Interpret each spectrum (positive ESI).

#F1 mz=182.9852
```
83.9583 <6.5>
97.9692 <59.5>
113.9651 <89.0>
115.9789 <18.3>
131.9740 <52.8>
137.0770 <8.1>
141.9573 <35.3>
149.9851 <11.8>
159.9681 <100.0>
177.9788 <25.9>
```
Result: Likely inorganic or metal-containing ion. (p = 0.80). It comes off at 0.6 min.

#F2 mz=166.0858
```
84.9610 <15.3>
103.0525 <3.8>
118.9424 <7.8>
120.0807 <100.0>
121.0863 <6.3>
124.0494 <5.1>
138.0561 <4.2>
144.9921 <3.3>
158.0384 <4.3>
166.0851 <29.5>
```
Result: Neutral losses: CH2O2 to 120.0807. By mass alone: 120.0807 C8H10N+. Formula candidates: C9H12NO2+, score 0.39. It comes off at 0.6 min.

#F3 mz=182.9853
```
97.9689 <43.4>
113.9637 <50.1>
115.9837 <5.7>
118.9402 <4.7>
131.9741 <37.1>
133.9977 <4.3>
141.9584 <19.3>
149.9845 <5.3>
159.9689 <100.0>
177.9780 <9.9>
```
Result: Likely inorganic or metal-containing ion. (p = 0.80). It comes off at 0.6 min.

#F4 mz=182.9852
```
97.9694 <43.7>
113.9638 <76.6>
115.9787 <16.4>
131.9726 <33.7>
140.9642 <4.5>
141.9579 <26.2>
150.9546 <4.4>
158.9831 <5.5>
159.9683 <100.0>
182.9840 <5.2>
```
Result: Likely inorganic or metal-containing ion. (p = 0.80). It comes off at 0.6 min.

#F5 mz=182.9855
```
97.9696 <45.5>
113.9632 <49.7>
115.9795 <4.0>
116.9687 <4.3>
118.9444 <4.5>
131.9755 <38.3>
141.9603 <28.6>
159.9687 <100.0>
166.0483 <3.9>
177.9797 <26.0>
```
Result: Likely inorganic or metal-containing ion. (p = 0.80). It comes off at 0.6 min.

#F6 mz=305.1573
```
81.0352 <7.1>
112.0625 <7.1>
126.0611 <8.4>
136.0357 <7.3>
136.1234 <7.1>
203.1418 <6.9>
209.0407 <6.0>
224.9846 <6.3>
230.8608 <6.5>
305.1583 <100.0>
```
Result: Best ion formula, uncertain: C12H26NaO7+. This ion alone may not settle the call. It comes off at 0.7 min.

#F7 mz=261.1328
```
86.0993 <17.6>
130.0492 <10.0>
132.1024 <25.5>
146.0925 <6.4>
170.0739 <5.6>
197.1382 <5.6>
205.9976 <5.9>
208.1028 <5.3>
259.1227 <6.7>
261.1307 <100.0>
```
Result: By mass alone: 146.0925 C5H12N3O2+, 132.1024 C6H14NO2+. It comes off at 0.7 min.

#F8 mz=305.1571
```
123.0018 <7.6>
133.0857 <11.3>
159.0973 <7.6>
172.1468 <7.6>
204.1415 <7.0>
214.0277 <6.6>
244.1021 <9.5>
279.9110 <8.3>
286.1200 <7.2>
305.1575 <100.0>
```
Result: The ion is C12H26NaO7+. This ion alone may not settle the call. It comes off at 0.8 min.

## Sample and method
Sample origin: Homo sapiens
MS platform: maXis
Preparation in this study: Fecal samples extracted with ethanol; C18 reversed-phase UPLC on a Bruker maXis Impact, positive-mode LC-MS/MS.
Study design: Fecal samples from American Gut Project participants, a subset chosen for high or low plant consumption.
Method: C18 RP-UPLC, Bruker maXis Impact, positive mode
Extract: ethanol
Material: feces
Dataset: AGP high/low plant consumption subset
